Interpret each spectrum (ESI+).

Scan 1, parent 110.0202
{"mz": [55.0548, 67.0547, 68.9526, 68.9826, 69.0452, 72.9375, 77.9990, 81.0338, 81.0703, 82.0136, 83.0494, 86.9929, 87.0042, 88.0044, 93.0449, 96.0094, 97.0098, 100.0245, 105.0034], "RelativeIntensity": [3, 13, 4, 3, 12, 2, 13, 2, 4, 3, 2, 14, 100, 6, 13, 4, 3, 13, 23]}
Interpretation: Likely magnesium adduct ion: MgC2H4N3O+. A better scan would help confirm this. Confidence 0.89. It comes off at 222 s.

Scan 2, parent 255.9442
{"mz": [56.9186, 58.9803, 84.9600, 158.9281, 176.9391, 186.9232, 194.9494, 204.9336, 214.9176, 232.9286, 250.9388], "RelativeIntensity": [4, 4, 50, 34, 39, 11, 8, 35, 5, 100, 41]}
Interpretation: Likely inorganic or metal-containing ion. Confidence 0.80. It comes off at 224 s.

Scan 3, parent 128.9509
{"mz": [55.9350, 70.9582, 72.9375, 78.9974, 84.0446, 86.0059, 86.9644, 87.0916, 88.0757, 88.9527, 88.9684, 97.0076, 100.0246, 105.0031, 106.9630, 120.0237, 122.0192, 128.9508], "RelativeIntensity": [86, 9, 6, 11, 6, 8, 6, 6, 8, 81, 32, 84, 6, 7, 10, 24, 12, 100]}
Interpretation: Likely inorganic or metal-containing ion. Confidence 0.80. It comes off at 238 s.

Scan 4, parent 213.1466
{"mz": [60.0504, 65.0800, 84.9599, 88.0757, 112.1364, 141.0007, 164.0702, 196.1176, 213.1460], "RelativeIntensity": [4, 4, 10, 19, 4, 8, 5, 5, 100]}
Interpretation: Best ion formula, uncertain: C10H22NaO3+. This ion alone may not settle the call. It comes off at 244 s.

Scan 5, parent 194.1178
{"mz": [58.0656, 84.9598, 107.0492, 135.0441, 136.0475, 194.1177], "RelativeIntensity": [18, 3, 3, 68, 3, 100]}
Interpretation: [M]+ of C11H16NO2; best candidate, uncertain: (4-carboxyphenyl)methyl-trimethylazanium, C[N+](C)(C)Cc1ccc(C(=O)O)cc1. Confidence 0.58. It comes off at 244 s.
Peaks:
58.0656 C3H8N+
107.0492 C7H7O+ (C4H9NO lost)
135.0441 C8H7O2+ (C3H9N lost)
194.1177 precursor
Structure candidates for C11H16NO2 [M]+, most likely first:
58% (4-carboxyphenyl)methyl-trimethylazanium, C[N+](C)(C)Cc1ccc(C(=O)O)cc1
6% (3-carboxyphenyl)methyl-trimethylazanium, C[N+](C)(C)Cc1cccc(C(=O)O)c1
36% none of these

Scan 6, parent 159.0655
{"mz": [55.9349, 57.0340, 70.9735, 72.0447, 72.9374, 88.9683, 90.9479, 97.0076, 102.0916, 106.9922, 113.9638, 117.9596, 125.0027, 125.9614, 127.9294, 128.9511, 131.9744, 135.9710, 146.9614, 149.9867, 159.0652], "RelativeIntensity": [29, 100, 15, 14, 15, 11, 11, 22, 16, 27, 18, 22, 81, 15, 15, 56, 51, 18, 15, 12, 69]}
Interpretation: Composition C7H11O4+; not identified further. A better scan would help confirm this. It comes off at 244 s.

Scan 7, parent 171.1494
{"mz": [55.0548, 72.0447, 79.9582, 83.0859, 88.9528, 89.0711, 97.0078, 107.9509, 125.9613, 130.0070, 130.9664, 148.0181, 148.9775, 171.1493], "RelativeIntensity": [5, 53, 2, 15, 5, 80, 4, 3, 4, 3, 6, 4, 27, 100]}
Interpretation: Likely formula C9H18N2O ([M+H]+, ion C9H19N2O+). Confidence 0.88. It comes off at 246 s.
Peaks:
55.0548 C4H7+
72.0447 C3H6NO+ (C6H13N lost)
83.0859 C6H11+ (C3H8N2O lost)
89.0711 C3H9N2O+ (C6H10 lost)
171.1493 precursor
Structure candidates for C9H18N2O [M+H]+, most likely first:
49% 3-Cyclohexyl-1,1-dimethylurea, CN(C)C(=O)NC1CCCCC1
51% none of these

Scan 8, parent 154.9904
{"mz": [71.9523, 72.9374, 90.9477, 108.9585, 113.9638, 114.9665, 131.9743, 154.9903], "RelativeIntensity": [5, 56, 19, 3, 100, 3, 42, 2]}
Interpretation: Likely inorganic or metal-containing ion. Confidence 0.80. It comes off at 250 s.

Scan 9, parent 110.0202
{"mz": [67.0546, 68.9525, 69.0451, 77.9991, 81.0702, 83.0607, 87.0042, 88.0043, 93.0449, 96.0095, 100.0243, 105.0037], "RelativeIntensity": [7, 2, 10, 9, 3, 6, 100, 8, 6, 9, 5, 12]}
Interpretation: Likely magnesium adduct ion: MgC2H4N3O+. A better scan would help confirm this. Confidence 0.89. It comes off at 252 s.

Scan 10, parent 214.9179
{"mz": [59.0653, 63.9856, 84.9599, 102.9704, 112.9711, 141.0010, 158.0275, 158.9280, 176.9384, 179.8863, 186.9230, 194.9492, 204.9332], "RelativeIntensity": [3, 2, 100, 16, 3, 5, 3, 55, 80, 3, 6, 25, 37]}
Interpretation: Likely inorganic or metal-containing ion. Confidence 0.80. It comes off at 253 s.

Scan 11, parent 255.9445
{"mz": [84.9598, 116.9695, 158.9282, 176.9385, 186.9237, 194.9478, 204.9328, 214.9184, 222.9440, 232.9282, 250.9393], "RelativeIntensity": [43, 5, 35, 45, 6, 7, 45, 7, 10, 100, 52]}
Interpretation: Likely inorganic or metal-containing ion. Confidence 0.80. It comes off at 254 s.

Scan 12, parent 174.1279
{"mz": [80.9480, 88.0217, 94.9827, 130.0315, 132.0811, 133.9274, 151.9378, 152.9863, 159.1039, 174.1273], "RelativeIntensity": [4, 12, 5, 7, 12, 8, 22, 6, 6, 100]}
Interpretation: Best ion formula, uncertain: C12H16N+. It comes off at 258 s.

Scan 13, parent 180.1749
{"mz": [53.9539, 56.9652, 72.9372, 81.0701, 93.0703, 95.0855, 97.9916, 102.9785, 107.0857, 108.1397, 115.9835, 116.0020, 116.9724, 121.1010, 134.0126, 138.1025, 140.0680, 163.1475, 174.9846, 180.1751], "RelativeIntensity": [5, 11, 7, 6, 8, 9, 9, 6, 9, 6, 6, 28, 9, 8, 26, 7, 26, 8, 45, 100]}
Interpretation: Composition C12H22N+; not identified further. Possibly formed in the source. Some main peaks are unassigned, so the spectrum may be mixed. It comes off at 260 s.

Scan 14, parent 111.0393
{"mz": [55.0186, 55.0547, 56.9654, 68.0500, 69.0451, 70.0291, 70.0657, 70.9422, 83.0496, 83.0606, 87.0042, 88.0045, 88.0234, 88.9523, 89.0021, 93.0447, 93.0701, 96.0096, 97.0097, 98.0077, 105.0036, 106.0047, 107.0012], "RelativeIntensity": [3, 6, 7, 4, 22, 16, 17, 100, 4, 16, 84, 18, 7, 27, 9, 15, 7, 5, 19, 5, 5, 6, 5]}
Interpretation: Not annotated. It comes off at 267 s.

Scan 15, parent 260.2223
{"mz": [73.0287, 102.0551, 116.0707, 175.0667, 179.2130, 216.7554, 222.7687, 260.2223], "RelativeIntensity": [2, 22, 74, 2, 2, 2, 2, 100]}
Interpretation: Likely formula C14H29NO3 ([M+H]+, ion C14H30NO3+). Confidence 0.89. It comes off at 267 s.
Peaks:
102.0551 C4H8NO2+
116.0707 C5H10NO2+
260.2223 precursor

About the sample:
MS platform: Q Exactive
Sample metadata: run type: blank
Study: SEED - Saliva Dataset
Repository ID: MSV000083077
